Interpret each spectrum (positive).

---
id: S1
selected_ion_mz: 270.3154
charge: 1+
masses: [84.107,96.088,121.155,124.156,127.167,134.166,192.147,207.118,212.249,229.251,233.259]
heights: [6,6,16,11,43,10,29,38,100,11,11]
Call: The ion is C18H40N+. tR 31.9 min.

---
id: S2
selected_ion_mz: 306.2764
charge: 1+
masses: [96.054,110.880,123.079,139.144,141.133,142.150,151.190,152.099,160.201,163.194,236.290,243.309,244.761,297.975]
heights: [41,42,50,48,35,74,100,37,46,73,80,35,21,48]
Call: Best ion formula, uncertain: C18H37NNaO+. This ion alone may not settle the call. Much of the strong signal is not assigned to this ion. tR 32.0 min.

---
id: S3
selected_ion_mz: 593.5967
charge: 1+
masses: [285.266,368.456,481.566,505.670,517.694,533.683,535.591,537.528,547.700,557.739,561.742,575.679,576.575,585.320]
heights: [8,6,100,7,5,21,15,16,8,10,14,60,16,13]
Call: Reads as inorganic or metal-containing ion. Confidence 0.65. tR 32.0 min.

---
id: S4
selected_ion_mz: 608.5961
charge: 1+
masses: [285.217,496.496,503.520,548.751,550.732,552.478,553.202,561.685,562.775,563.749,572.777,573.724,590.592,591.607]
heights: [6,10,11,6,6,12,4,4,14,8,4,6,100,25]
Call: Best ion formula, uncertain: C39H78NO3+. tR 32.0 min.

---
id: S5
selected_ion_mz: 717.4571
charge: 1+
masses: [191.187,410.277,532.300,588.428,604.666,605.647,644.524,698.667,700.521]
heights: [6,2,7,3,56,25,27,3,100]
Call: Best ion formula, uncertain: C42H61N4O6+. A better scan would help confirm this. Much of the strong signal is not assigned to this ion. tR 32.0 min.

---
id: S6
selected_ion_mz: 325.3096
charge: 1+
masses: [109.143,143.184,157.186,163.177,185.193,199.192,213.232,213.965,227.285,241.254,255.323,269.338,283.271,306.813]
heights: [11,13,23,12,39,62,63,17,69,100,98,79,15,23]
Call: The ion is C21H41O2+. A better scan would help confirm this. Much of the strong signal is not assigned to this ion. tR 32.0 min.

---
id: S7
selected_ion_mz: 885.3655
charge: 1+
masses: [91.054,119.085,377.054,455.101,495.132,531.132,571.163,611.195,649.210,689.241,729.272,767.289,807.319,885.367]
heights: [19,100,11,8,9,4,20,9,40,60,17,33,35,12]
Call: [M+H]+ of C53H58O8P2; best candidate, uncertain: CC(C)(c1ccccc1)c1ccc(OP2(=O)OCC3(CO2)COP(=O)(Oc2ccc(C(C)(C)c4ccccc4)cc2C(C)(C)c2ccccc2)OC3)c(C(C)(C)c2ccccc2)c1. Confidence 0.70. tR 32.0 min.
Candidates for C53H58O8P2 [M+H]+, with the chance of each: 70% CC(C)(c1ccccc1)c1ccc(OP2(=O)OCC3(CO2)COP(=O)(Oc2ccc(C(C)(C)c4ccccc4)cc2C(C)(C)c2ccccc2)OC3)c(C(C)(C)c2ccccc2)c1; 30% not listed
Peaks: 91.054 = C7H7+; 119.085 = C9H11+; 729.272 = C41H47O8P2+; 807.319 = C47H53O8P2+; 885.367 = precursor

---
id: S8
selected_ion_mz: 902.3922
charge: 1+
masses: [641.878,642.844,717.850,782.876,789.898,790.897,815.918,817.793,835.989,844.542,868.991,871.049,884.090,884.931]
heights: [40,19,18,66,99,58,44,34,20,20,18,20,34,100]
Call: Best ion formula, uncertain: C53H62NO8P2+. This ion alone may not settle the call. Much of the strong signal is not assigned to this ion. tR 32.0 min.

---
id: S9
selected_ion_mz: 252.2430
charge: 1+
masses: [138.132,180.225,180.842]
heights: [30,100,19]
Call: The ion is C15H30N3+. A better scan would help confirm this. Much of the strong signal is not assigned to this ion. tR 32.1 min.

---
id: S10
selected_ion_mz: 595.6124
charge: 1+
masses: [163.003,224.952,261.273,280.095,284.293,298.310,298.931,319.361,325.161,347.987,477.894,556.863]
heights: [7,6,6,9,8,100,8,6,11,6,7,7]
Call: Best ion formula, uncertain: C38H79N2O2+. Confidence 0.79. tR 32.1 min.
Peaks: 284.293 = C18H38NO+; 298.310 = C19H40NO+

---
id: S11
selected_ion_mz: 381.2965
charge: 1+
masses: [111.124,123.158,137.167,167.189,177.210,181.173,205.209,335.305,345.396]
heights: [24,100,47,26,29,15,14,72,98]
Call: Best ion formula, uncertain: C21H42NaO4+. A better scan would help confirm this. tR 32.2 min.

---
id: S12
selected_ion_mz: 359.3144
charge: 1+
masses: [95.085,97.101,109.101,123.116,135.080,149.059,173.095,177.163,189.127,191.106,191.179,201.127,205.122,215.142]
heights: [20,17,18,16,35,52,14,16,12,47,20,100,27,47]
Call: The ion is C21H43O4+. tR 32.2 min.

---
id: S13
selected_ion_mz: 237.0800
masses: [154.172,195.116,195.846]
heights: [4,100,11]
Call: Best ion formula, uncertain: C10H13N4OS+. A better scan would help confirm this. Much of the strong signal is not assigned to this ion. tR 32.2 min.

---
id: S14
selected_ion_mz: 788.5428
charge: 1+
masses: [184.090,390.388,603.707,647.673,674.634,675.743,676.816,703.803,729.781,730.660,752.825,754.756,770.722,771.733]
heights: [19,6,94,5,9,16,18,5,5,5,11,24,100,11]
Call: Best ion formula, uncertain: C42H79NO10P+. Much of the strong signal is not assigned to this ion. tR 32.2 min.

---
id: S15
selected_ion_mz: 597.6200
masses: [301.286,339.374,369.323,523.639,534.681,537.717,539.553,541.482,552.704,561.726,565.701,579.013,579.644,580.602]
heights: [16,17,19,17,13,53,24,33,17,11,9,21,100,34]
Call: Reads as inorganic or metal-containing ion. Confidence 0.65. tR 32.3 min.

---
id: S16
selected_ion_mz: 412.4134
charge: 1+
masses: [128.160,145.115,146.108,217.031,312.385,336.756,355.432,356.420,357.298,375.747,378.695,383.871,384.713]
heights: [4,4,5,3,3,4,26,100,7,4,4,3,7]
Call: Best ion formula, uncertain: C26H54NO2+. A better scan would help confirm this. Much of the strong signal is not assigned to this ion. tR 32.3 min.

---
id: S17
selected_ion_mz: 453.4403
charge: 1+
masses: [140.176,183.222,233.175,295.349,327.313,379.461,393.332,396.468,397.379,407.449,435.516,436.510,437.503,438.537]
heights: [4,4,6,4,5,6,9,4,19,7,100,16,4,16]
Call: Best ion formula, uncertain: C28H57N2O2+. This ion alone may not settle the call. tR 32.3 min.

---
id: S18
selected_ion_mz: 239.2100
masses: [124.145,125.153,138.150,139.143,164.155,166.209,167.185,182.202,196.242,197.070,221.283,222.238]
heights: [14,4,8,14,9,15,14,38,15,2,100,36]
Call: Best ion formula, uncertain: C14H27N2O+. A better scan would help confirm this. Much of the strong signal is not assigned to this ion. tR 32.3 min.

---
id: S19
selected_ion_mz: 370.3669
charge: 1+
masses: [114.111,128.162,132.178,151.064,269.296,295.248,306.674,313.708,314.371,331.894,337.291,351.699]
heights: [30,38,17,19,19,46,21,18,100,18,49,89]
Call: Best ion formula, uncertain: C23H48NO2+. A better scan would help confirm this. Much of the strong signal is not assigned to this ion. tR 32.3 min.

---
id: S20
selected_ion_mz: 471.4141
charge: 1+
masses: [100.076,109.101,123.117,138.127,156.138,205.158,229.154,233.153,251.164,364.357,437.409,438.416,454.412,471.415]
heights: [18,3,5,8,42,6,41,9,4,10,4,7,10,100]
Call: By mass alone: 138.127 C9H16N+, 123.117 C9H15+, 109.101 C8H13+. Tentative formulas, best first: C27H55N2O4+ (score 0.44, explains 100%). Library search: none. tR 32.3 min.

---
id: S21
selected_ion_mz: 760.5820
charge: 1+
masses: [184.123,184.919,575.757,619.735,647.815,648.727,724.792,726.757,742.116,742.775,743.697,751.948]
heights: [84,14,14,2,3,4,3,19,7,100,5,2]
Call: Best ion formula, uncertain: C42H83NO8P+. Much of the strong signal is not assigned to this ion. tR 32.4 min.

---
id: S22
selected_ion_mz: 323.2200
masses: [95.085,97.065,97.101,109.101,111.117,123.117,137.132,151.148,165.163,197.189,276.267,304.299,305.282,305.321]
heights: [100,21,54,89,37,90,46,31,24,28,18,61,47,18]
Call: Tentative formulas, best first: C19H31O4+ (score 0.62, explains 78%). Under C19H31O4+: assigned ions: 197.189 C13H25O+, 165.163 C12H21+, 151.148 C11H19+, 137.132 C10H17+, 123.117 C9H15+, 111.117 C8H15+, 109.101 C8H13+, 97.101 C7H13+, 97.065 C6H9O+, 95.085 C7H11+. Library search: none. tR 32.5 min.

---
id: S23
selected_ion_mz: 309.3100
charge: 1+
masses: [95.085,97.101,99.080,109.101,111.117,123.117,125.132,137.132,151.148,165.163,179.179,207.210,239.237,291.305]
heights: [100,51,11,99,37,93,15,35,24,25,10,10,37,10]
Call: By mass alone: 109.101 C8H13+, 97.101 C7H13+, 95.085 C7H11+. Formula: undetermined. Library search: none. tR 32.6 min.

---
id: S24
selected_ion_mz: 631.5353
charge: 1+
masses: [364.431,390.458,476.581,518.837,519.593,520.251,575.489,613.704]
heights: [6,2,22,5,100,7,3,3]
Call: Reads as inorganic or metal-containing ion. A better scan would help confirm this. Confidence 0.76. tR 32.6 min.

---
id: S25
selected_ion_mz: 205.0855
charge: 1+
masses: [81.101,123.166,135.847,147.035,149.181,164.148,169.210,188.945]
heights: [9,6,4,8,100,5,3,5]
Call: Best ion formula, uncertain: C12H13O3+. A better scan would help confirm this. Much of the strong signal is not assigned to this ion. tR 32.6 min.

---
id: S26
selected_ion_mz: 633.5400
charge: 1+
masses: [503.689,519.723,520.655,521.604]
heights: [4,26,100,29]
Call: Reads as inorganic or metal-containing ion. Confidence 0.65. tR 32.7 min.

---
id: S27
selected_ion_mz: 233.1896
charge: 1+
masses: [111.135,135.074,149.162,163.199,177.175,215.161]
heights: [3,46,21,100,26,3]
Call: The ion is C16H25O+. A better scan would help confirm this. Much of the strong signal is not assigned to this ion. tR 32.7 min.

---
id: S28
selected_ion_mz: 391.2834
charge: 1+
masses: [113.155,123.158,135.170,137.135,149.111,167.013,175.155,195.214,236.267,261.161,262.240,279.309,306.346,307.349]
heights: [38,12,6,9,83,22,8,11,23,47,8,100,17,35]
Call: Best ion formula, uncertain: C24H39O4+. A better scan would help confirm this. Much of the strong signal is not assigned to this ion. tR 32.8 min.

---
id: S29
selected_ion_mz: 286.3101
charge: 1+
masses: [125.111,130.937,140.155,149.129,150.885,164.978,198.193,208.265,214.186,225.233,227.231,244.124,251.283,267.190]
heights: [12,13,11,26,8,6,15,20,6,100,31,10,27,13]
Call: Best ion formula, uncertain: C18H40NO+. A better scan would help confirm this. Much of the strong signal is not assigned to this ion. tR 32.8 min.

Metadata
Organism: Homo sapiens
Acquired on: LTQ Orbitrap Velos
Study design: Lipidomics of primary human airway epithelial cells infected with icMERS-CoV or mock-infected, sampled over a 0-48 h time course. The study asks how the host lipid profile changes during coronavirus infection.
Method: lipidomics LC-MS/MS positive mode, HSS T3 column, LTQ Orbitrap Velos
Material: primary human airway epithelial cells
Treatment: mock infection
Time: 12 h
Title: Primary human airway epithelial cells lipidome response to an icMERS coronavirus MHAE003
